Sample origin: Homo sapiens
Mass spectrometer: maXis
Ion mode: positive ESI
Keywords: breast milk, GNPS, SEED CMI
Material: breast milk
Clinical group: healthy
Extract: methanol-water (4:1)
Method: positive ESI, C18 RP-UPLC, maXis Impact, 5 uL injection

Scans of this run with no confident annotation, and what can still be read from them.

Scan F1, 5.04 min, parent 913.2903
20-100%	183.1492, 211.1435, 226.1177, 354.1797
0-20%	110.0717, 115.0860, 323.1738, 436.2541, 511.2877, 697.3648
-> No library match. Formula: undetermined. Low-mass fragments fit 115.0860 C5H11N2O+.

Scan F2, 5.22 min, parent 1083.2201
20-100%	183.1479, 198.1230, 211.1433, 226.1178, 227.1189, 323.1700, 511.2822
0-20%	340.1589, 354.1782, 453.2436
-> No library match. Formula: undetermined.

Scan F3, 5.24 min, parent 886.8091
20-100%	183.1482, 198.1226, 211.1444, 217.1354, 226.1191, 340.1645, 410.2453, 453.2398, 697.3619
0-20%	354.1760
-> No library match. Formula: undetermined.

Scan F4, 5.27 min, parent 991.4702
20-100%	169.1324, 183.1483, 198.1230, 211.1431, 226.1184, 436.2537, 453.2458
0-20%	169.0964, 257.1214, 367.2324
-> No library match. Formula: undetermined.
